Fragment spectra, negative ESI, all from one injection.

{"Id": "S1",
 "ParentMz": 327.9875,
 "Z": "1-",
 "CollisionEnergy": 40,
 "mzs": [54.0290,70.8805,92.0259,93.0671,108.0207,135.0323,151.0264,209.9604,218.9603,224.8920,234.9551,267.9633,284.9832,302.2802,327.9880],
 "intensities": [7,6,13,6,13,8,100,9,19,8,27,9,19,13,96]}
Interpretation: Unknown. Retention 1.9 min.

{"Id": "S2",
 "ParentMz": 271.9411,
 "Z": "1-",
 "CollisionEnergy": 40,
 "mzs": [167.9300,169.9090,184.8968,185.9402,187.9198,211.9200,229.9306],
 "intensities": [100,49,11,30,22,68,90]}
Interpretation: Reads as inorganic or metal-containing ion. (p = 0.80). Retention 2.0 min.

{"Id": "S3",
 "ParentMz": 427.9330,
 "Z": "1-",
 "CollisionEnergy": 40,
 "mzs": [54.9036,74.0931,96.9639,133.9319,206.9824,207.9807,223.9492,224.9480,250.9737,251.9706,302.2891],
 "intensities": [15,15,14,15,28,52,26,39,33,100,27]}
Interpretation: Reads as inorganic or metal-containing ion. (p = 0.80). Retention 2.0 min.

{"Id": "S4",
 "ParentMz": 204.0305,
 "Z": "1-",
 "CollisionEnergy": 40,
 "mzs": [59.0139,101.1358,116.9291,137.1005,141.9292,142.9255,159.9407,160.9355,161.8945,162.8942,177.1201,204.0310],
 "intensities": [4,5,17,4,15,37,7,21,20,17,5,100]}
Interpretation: Reads as inorganic or metal-containing ion. (p = 0.80). Retention 2.0 min.

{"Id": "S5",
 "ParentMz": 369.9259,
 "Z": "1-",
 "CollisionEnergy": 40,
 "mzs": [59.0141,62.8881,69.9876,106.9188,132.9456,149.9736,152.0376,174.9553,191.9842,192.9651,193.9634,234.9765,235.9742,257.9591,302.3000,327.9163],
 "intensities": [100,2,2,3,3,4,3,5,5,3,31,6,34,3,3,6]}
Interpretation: Reads as inorganic or metal-containing ion. (p = 0.80). Retention 2.0 min.

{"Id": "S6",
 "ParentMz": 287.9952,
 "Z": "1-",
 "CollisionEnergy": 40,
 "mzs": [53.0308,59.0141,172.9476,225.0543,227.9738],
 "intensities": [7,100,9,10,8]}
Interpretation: Tentative formulas, best first: C8H8N3O5P2- (59% of fragment height). Retention 2.0 min.

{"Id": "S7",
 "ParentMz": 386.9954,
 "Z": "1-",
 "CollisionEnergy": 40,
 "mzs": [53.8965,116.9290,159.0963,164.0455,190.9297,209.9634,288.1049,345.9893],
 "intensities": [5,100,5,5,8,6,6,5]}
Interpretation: Reads as inorganic or metal-containing ion. (p = 0.65). Retention 2.0 min.

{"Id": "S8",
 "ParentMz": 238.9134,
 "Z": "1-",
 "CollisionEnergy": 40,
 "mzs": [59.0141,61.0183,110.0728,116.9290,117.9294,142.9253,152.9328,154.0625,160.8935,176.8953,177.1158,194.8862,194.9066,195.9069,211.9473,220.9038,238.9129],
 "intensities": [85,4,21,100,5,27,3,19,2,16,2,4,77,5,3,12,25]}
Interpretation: Reads as inorganic or metal-containing ion. (p = 0.80) The spectrum may be mixed. Retention 2.0 min.

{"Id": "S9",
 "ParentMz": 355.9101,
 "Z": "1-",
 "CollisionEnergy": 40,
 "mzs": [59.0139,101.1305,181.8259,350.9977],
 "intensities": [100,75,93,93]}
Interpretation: Reads as inorganic or metal-containing ion. This scan alone may not settle the call. (p = 0.78). Retention 2.0 min.

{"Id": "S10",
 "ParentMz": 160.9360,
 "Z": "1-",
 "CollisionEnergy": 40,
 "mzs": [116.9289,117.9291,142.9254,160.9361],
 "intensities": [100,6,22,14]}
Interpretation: Reads as inorganic or metal-containing ion. (p = 0.80). Retention 2.0 min.

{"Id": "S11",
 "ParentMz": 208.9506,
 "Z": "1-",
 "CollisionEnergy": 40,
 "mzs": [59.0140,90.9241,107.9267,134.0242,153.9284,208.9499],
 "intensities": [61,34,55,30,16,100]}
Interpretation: Reads as inorganic or metal-containing ion. This scan alone may not settle the call. (p = 0.78). Retention 1.9 min.

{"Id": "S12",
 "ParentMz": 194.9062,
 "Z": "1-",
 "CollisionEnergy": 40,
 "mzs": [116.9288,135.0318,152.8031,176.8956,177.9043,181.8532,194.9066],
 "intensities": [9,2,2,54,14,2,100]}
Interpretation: Reads as inorganic or metal-containing ion. (p = 0.80). Retention 2.0 min.

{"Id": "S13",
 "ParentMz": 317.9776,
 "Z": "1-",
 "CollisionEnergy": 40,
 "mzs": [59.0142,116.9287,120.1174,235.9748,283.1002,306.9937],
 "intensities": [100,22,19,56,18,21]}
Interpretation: Probably not a sample metabolite as such: salt cluster ion, C6H11NO8PNaK-. (p = 0.84). Retention 1.9 min.

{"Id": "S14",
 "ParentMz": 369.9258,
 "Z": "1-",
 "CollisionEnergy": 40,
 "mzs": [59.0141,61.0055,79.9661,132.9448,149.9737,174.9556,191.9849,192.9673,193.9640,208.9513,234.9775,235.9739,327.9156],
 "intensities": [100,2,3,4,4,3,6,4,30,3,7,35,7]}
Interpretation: Reads as inorganic or metal-containing ion. (p = 0.80). Retention 1.8 min.

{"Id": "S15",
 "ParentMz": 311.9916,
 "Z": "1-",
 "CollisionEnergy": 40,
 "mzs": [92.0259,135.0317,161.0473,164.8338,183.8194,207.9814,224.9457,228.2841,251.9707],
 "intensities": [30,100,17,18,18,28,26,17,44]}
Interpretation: Neutral losses: C2H4O2 to 251.9707. Retention 1.9 min.

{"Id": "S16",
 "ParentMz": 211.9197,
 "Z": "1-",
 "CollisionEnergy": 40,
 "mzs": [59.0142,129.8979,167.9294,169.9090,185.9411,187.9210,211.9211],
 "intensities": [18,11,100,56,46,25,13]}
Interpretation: Reads as inorganic or metal-containing ion. (p = 0.80). Retention 2.0 min.

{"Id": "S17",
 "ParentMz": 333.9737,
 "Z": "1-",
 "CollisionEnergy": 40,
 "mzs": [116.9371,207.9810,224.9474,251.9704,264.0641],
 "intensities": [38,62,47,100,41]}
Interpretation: Reads as inorganic or metal-containing ion. (p = 0.65). Retention 2.1 min.

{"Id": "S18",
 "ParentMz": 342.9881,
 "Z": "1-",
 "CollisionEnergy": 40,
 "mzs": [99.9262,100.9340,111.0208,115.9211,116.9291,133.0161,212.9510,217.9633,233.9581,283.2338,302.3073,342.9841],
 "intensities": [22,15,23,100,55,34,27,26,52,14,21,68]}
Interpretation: Reads as inorganic or metal-containing ion. (p = 0.80). Retention 2.0 min.

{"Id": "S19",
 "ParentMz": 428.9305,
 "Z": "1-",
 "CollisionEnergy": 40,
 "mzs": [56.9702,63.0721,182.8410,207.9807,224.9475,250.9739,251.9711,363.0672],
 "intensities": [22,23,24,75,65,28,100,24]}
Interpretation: Probably not a sample metabolite as such: copper adduct ion, CuC16H7O9Na-. (p = 0.56). Retention 1.8 min.

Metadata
Species: Mus musculus
Instrument: Thermo Q Exactive HF hybrid Orbitrap
Material: anterior cingulate cortex
Genotype: Shank3b knockout
Sample metadata: treatment: KO; sample source: Anterior Cingulate Cortex
Data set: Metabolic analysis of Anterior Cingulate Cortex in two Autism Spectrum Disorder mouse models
